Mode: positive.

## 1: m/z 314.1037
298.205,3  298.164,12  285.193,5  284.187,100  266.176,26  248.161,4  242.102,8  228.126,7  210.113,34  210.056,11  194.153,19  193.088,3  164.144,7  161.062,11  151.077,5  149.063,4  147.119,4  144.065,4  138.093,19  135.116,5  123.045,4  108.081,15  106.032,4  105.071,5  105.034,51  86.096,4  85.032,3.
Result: Small ions: 138.093 C8H12NO+, 108.081 C7H10N+. No confident formula. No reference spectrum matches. Eluted at 144 s.

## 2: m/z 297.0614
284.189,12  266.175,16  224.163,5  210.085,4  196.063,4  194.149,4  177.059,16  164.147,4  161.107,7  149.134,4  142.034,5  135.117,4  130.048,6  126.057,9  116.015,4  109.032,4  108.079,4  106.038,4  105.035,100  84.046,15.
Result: Small ions: 126.057 C6H8NO2+, 84.046 C4H6NO+. No confident formula. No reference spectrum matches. Eluted at 144 s.

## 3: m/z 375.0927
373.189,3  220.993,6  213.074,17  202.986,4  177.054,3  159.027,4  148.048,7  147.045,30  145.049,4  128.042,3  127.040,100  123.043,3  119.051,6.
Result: Formula candidates: C14H14F3N4O5+ (score 0.16, explains 91%). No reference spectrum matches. Eluted at 145 s.

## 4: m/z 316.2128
316.214,33 [C16H30NO5+ (precursor)]  286.194,4  285.186,9  284.186,100 [C15H26NO4+]  266.174,29 [C15H24NO3+]  248.168,5  242.103,4  228.122,6  224.167,4  211.115,3  210.113,25  195.156,3  194.155,13 [C12H20NO+]  170.995,2  164.146,8  161.058,3  158.131,3  151.073,2  149.060,7 [C9H9O2+]  147.118,3  138.092,19 [C8H12NO+]  135.119,6  113.061,4  108.081,11 [C7H10N+]  106.037,3  105.072,3  105.034,24 [C7H5O+]  105.008,2.
Result: Best ion formula, uncertain: C16H30NO5+. Eluted at 146 s.

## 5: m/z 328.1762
328.176,41 [C16H26NO6+ (precursor)]  310.164,2  300.181,3  268.154,2  203.075,8  202.072,100 [C8H12NO5+]  188.056,2  184.061,13 [C8H10NO4+]  166.050,8 [C8H8NO3+]  154.050,10 [C7H8NO3+]  147.044,3  140.070,2  140.034,2  138.055,9 [C7H8NO2+]  135.117,6 [C10H15+]  128.035,30 [C5H6NO3+]  112.075,2  110.023,4 [C5H4NO2+]  109.101,6 [C8H13+]  107.085,3  93.070,2.
Result: Likely formula C16H25NO6 ([M+H]+, ion C16H26NO6+). Eluted at 147 s.

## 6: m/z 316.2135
316.213,32 [C16H30NO5+ (precursor)]  298.207,3  298.169,3  285.189,13  284.186,100 [C15H26NO4+]  267.180,6  266.175,32 [C15H24NO3+]  256.194,5 [C14H26NO3+]  248.168,4  228.122,9  224.166,7 [C13H22NO2+]  223.038,3  210.114,24  194.154,14 [C12H20NO+]  168.105,4  164.143,9 [C11H18N+]  158.128,4  149.059,7  144.065,4  138.091,19 [C8H12NO+]  135.117,7 [C10H15+]  113.060,3  109.087,3  108.080,10 [C7H10N+]  106.038,4  105.034,18 [C7H5O+]  93.070,3  86.095,3.
Result: Best ion formula, uncertain: C16H30NO5+. Eluted at 147 s.

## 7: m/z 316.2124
316.214,35 [C16H30NO5+ (precursor)]  302.128,8  285.187,15  284.187,100 [C15H26NO4+]  284.116,6  277.129,25  267.184,4  266.176,29 [C15H24NO3+]  259.122,6  248.163,3  233.069,4  231.077,7  228.125,6 [C11H18NO4+]  224.166,5 [C13H22NO2+]  211.114,4  210.114,26  194.155,13 [C12H20NO+]  177.054,6  166.158,3  164.143,6 [C11H18N+]  153.056,11 [C8H9O3+]  147.045,4  138.093,16 [C8H12NO+]  135.117,4 [C10H15+]  120.057,6  113.060,3  108.081,6 [C7H10N+]  105.036,4.
Result: Best ion formula, uncertain: C16H30NO5+. Eluted at 154 s.

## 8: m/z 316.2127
316.213,28 [C16H30NO5+ (precursor)]  302.123,3  298.207,3  285.191,15  284.187,100 [C15H26NO4+]  284.116,4  277.129,8  266.176,31 [C15H24NO3+]  256.189,3  248.166,4  237.028,4  228.123,8 [C11H18NO4+]  224.166,6 [C13H22NO2+]  210.114,28  194.156,14 [C12H20NO+]  177.055,3  164.143,5 [C11H18N+]  149.133,4  149.061,4 [C9H9O2+]  141.092,4  138.092,14 [C8H12NO+]  135.117,3  123.116,3  123.079,7  120.058,12 [C8H8O+•]  108.081,13 [C7H10N+]  105.033,5  95.085,4.
Result: Best ion formula, uncertain: C16H30NO5+. Eluted at 158 s.

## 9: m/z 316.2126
316.214,39 [C16H30NO5+ (precursor)]  285.191,16  284.187,100 [C15H26NO4+]  267.183,5  266.177,38 [C15H24NO3+]  228.122,7  225.167,3  224.165,6 [C13H22NO2+]  211.116,5  210.113,27  194.156,19 [C12H20NO+]  193.146,3  164.146,4  149.138,3  149.061,5 [C9H9O2+]  147.044,3  141.090,3  138.092,22 [C8H12NO+]  135.118,4  123.117,3  120.058,12 [C8H8O+•]  108.080,5  107.085,3  105.034,4  100.074,3  98.976,3  95.087,3  91.054,4.
Result: Best ion formula, uncertain: C16H30NO5+. Eluted at 159 s.

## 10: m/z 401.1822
240.132,18  239.128,100 [C13H19O4+]  222.122,10  221.118,64 [C13H17O3+]  203.108,37 [C13H15O2+]  193.123,62 [C12H17O2+]  191.108,29 [C12H15O2+]  183.066,15 [C9H11O4+]  181.122,10 [C11H17O2+]  179.107,27 [C11H15O2+]  176.116,10  175.113,48 [C12H15O+]  173.097,18 [C12H13O+]  165.055,10 [C9H9O3+]  163.113,15 [C11H15O+]  157.101,10 [C12H13+]  155.071,21 [C8H11O3+]  147.117,21 [C11H15+]  145.101,16 [C11H13+]  137.060,97 [C8H9O2+]  135.117,19 [C10H15+]  133.102,13 [C10H13+]  127.076,10 [C7H11O2+]  119.049,11 [C8H7O+]  109.064,23  97.065,11 [C6H9O+]  93.071,26 [C7H9+]  81.069,17 [C6H9+].
Result: Likely formula C19H28O9 ([M+H]+, ion C19H29O9+). Eluted at 161 s.

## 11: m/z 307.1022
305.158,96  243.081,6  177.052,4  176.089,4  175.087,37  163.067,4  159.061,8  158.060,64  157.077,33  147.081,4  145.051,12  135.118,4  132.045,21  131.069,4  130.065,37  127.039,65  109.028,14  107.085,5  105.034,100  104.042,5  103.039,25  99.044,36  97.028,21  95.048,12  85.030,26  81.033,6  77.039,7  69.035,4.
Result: The ion is C12H19O9+. This scan alone may not settle the call. Eluted at 165 s.

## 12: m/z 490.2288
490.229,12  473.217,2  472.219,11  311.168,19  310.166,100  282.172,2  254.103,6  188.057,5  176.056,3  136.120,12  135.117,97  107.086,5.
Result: Precursor loses H2O to 472.219, C6H12O6 to 310.166. Small ions: 135.117 C10H15+. No confident formula. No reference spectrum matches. Eluted at 166 s.

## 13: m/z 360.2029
360.202,100 [C17H30NO7+ (precursor)]  343.192,11  342.192,81 [C17H28NO6+]  325.185,10  324.181,65 [C17H26NO5+]  300.182,13 [C15H26NO5+]  292.155,8 [C16H22NO4+]  286.130,7 [C13H20NO6+]  282.171,37 [C15H24NO4+]  268.118,23  264.161,29 [C15H22NO3+]  252.160,12 [C14H22NO3+]  234.098,7 [C9H16NO6+]  224.165,6 [C13H22NO2+]  223.153,7  222.150,33 [C13H20NO2+]  220.134,10  216.087,41 [C9H14NO5+]  202.071,10 [C8H12NO5+]  198.076,10 [C9H12NO4+]  196.098,13 [C10H14NO3+]  184.061,20 [C8H10NO4+]  168.102,7 [C9H14NO2+]  166.087,8 [C9H12NO2+]  156.066,31 [C7H10NO3+]  137.059,7 [C8H9O2+]  135.117,32 [C10H15+]  107.086,7 [C8H11+].
Result: Best ion formula, uncertain: C17H30NO7+. Eluted at 170 s.

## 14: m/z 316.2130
316.213,75 [C16H30NO5+ (precursor)]  298.202,24 [C16H28NO4+]  285.190,14  284.187,100 [C15H26NO4+]  267.179,9  266.176,75 [C15H24NO3+]  256.192,13 [C14H26NO3+]  228.124,15 [C11H18NO4+]  226.180,8 [C13H24NO2+]  224.166,13 [C13H22NO2+]  211.116,4  210.113,40  194.155,11 [C12H20NO+]  193.087,21  164.144,7 [C11H18N+]  162.064,10  161.060,98 [C10H9O2+]  144.065,4  143.060,7  141.127,11 [C9H17O+]  138.092,10 [C8H12NO+]  135.117,8 [C10H15+]  134.069,6  133.065,56 [C9H9O+]  115.055,6 [C9H7+]  113.060,5 [C6H9O2+]  108.081,11 [C7H10N+]  105.070,25 [C8H9+].
Result: Best ion formula, uncertain: C16H30NO5+. Eluted at 178 s.

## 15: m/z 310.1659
310.166,10 [C16H24NO5+ (precursor)]  308.150,4  254.103,10 [C12H16NO5+]  222.149,2  194.082,3  188.056,6 [C7H10NO5+]  140.035,3  136.121,10  135.117,100 [C10H15+]  119.085,2  114.019,2  107.086,15 [C8H11+]  105.034,3  93.070,6 [C7H9+]  84.045,2.
Result: Best ion formula, uncertain: C16H24NO5+. Eluted at 180 s.

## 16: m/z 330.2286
330.229,24 [C17H32NO5+ (precursor)]  312.181,2  310.166,6  285.190,13  284.187,100 [C15H26NO4+]  267.180,4  266.176,30 [C15H24NO3+]  254.104,3  248.166,5 [C15H22NO2+]  228.124,6 [C11H18NO4+]  224.165,6 [C13H22NO2+]  210.113,21  194.155,13 [C12H20NO+]  164.144,8 [C11H18N+]  138.092,14 [C8H12NO+]  135.117,19 [C10H15+]  108.081,9 [C7H10N+]  107.086,2  93.070,2.
Result: Best ion formula, uncertain: C17H32NO5+. Eluted at 184 s.

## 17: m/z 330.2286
330.229,25 [C17H32NO5+ (precursor)]  310.166,4  285.190,14  284.187,100 [C15H26NO4+]  267.179,5  266.176,35 [C15H24NO3+]  254.103,2  248.165,6 [C15H22NO2+]  228.124,7 [C11H18NO4+]  224.166,7 [C13H22NO2+]  211.116,3  210.113,24  194.155,13 [C12H20NO+]  164.144,7 [C11H18N+]  138.092,15 [C8H12NO+]  135.118,17 [C10H15+]  113.060,2  108.081,10 [C7H10N+]  107.086,3  93.070,2.
Result: Best ion formula, uncertain: C17H32NO5+. Eluted at 185 s.

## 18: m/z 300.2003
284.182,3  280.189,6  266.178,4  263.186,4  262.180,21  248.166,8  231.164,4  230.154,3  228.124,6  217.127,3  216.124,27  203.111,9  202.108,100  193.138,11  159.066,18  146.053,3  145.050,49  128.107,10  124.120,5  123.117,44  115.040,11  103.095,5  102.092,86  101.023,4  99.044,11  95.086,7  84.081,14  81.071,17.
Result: Probably not a sample metabolite as such: magnesium adduct ion, MgC12H31NO4Na+. Eluted at 189 s.

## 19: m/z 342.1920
342.191,24 [C17H28NO6+ (precursor)]  324.181,15 [C17H26NO5+]  311.169,7  310.168,45 [C16H24NO5+]  308.150,7 [C16H22NO5+]  299.170,10  298.167,48 [C15H24NO5+]  264.162,7 [C15H22NO3+]  255.109,7  254.104,67 [C12H16NO5+]  242.104,45 [C11H16NO5+]  222.150,10 [C13H20NO2+]  220.085,9  203.073,18  188.055,24 [C7H10NO5+]  180.069,9  179.071,17 [C10H11O3+]  164.144,43 [C11H18N+]  163.075,7 [C10H11O2+]  137.060,50 [C8H9O2+]  136.120,7  135.117,100 [C10H15+]  133.063,9  108.083,17  107.087,17  105.070,13 [C8H9+]  105.033,23 [C7H5O+]  91.055,7 [C7H7+].
Result: Best ion formula, uncertain: C17H28NO6+. This scan alone may not settle the call. Eluted at 191 s.

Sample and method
Source given for the study: food metagenome
Instrument: maXis
Preparation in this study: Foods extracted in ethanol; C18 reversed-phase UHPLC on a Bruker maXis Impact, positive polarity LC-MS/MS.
This injection: extract: ethanol; material: food; method: C18 RP-UHPLC, positive mode, maXis Impact; dose: 1x dilution
Dataset: FOOD Project - Plate 1
